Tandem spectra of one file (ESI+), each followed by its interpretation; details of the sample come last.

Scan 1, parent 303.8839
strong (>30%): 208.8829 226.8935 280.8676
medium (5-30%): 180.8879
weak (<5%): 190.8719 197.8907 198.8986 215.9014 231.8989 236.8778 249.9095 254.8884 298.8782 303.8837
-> Likely inorganic or metal-containing ion.

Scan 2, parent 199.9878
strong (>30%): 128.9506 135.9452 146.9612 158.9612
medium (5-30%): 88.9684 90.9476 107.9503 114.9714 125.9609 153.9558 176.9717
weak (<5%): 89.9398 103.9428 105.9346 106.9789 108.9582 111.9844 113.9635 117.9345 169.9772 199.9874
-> Likely inorganic or metal-containing ion.

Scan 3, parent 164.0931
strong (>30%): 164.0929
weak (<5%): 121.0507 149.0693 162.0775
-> Tentatively 6-dimethylaminopurine, CN(C)c1ncnc2nc[nH]c12 (C7H9N5, [M+H]+).
Peaks: 121.0507 C5H5N4+ (loss of C2H5N); 149.0693 C6H7N5+•; 164.0929 precursor
Chance of each structure for C7H9N5 [M+H]+: 6-dimethylaminopurine, CN(C)c1ncnc2nc[nH]c12: 0.59; N,N-dimethyl-1H-imidazo[4,5-d]pyridazin-4-amine, CN(C)c1nncc2[nH]cnc12: 0.03; something else: 0.38

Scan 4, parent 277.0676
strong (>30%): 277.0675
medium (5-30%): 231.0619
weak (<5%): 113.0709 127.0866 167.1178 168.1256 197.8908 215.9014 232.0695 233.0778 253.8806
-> Formula candidates: C10H17N2O3S2+ (score 0.71, explains 75%); C9H13N2O8+ (score 0.27, explains 54%). The first would be C10H16N2O3S2 as [M+H]+. Assuming C10H17N2O3S2+: main product ions: 233.0778 C9H17N2OS2+, 231.0619 C9H15N2OS2+, 167.1178 C9H15N2O+, 127.0866 C6H11N2O+, 113.0709 C5H9N2O+. Mass differences fit CH2O2 to 231.0619.

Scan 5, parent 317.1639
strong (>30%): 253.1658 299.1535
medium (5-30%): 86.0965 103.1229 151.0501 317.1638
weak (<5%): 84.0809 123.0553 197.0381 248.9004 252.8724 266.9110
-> Formula candidates: C13H25N4O3S+ (score 0.74, explains 86%). The first would be C13H24N4O3S as [M+H]+. Assuming C13H25N4O3S+: main product ions: 299.1535 C13H23N4O2S+, 253.1658 C12H21N4O2+, 151.0501 C7H7N2O2+, 103.1229 C5H15N2+, 86.0965 C5H12N+. Mass differences fit H2O to 299.1535.

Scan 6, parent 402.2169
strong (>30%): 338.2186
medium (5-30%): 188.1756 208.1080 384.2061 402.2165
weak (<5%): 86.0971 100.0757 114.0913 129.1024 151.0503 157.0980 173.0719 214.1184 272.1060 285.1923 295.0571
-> Mass differences fit H2O to 384.2061.

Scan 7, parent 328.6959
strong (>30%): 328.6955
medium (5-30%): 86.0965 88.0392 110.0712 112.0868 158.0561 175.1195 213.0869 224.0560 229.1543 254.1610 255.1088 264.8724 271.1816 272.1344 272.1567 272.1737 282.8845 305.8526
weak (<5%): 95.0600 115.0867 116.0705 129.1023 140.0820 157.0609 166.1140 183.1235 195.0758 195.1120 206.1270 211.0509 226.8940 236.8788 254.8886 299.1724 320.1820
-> Fragments with one fitting formula: 116.0705 C5H10NO2+, 115.0867 C5H11N2O+, 112.0868 C5H10N3+, 110.0712 C5H8N3+, 95.0600 C5H7N2+, 88.0392 C3H6NO2+, 86.0965 C5H12N+.

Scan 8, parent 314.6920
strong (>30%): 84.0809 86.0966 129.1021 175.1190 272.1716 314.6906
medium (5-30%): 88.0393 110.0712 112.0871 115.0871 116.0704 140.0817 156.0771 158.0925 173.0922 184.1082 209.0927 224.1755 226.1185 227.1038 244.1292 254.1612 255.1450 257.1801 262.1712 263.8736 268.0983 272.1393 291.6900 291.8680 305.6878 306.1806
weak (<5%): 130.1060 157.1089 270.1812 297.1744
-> Fragments with one fitting formula: 112.0871 C5H10N3+, 110.0712 C5H8N3+, 88.0393 C3H6NO2+, 86.0966 C5H12N+, 84.0809 C5H10N+.

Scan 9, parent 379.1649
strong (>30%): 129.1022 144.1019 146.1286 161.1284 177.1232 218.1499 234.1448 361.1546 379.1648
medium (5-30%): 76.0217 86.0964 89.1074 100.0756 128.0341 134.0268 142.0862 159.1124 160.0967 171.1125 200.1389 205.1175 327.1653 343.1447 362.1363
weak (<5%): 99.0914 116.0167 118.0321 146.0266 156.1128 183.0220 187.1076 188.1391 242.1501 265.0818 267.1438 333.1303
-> C14H27N4O6S+; most likely C14H26N4O6S as [M+H]+. No structure assigned.
Peaks: 76.0217 C2H6NS+; 86.0964 C5H12N+; 89.1074 C4H13N2+; 100.0756 C5H10NO+; 118.0321 C4H8NOS+; 128.0341 C5H6NO3+; 129.1022 C6H13N2O+; 134.0268 C4H8NO2S+; 142.0862 C7H12NO2+; 144.1019 C7H14NO2+; 146.1286 C6H16N3O+; 159.1124 C7H15N2O2+; 160.0967 C7H14NO3+; 161.1284 C7H17N2O2+; 171.1125 C8H15N2O2+; 177.1232 C7H17N2O3+; 187.1076 C8H15N2O3+ (loss of C6H12N2O3S); 200.1389 C9H18N3O2+ (loss of C5H9NO4S); 205.1175 C8H17N2O4+ (loss of C6H10N2O2S); 218.1499 C9H20N3O3+ (loss of C5H7NO3S); 234.1448 C9H20N3O4+ (loss of C5H7NO2S); 327.1653 C14H23N4O5+ (loss of H4OS); 343.1447 C14H23N4O4S+ (loss of 2 H2O); 361.1546 C14H25N4O5S+ (loss of H2O); 379.1648 precursor

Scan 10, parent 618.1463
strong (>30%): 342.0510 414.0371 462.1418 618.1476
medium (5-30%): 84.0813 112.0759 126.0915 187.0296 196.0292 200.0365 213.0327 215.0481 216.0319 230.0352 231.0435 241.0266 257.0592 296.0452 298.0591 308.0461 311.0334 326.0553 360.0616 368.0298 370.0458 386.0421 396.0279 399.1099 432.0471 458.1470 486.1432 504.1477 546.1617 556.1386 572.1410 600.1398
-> Formula candidates: C20H34N3O15P2+ (score 0.20, explains 96%). Mass differences fit CH2O2 to 572.1410. Fragments with one fitting formula: 126.0915 C7H12NO+, 112.0759 C6H10NO+, 84.0813 C5H10N+.

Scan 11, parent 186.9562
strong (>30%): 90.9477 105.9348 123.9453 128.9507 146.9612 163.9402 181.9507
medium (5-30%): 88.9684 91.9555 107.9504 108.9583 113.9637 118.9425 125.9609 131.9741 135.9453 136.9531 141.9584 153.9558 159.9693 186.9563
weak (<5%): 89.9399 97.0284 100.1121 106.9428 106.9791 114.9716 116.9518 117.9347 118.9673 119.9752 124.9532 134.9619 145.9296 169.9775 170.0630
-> Likely inorganic or metal-containing ion.

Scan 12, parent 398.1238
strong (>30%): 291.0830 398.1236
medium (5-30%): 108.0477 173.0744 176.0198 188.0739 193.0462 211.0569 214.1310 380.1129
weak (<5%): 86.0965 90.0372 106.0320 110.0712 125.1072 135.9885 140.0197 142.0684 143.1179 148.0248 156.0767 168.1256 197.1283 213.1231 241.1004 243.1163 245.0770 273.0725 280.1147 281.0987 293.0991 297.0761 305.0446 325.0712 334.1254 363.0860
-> Formula candidates: C14H20N7O5S+ (score 0.20, explains 96%). Mass differences fit H2O to 380.1129. Fragments with one fitting formula: 156.0767 C6H10N3O2+, 110.0712 C5H8N3+.

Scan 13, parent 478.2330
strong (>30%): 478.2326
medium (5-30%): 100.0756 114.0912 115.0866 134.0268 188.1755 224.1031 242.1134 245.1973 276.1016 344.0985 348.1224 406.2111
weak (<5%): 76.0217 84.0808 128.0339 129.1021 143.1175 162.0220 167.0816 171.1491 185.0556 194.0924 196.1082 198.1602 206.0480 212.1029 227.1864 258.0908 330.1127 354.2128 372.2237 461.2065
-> Formula candidates: C19H36N5O7S+ (score 0.11, explains 95%). Fragments with one fitting formula: 171.1491 C9H19N2O+, 167.0816 C8H11N2O2+, 129.1021 C6H13N2O+, 115.0866 C5H11N2O+, 114.0912 C6H12NO+, 100.0756 C5H10NO+.

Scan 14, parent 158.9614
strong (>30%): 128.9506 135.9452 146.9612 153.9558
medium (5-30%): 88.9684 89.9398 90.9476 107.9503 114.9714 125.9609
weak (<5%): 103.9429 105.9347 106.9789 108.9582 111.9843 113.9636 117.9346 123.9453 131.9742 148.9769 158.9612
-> Likely inorganic or metal-containing ion.

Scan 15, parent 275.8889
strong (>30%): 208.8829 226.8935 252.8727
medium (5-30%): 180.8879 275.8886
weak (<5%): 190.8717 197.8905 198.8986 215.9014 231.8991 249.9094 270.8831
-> Likely inorganic or metal-containing ion.

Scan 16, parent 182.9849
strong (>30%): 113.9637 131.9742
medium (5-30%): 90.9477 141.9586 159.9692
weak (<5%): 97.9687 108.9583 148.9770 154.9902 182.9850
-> Likely inorganic or metal-containing ion.
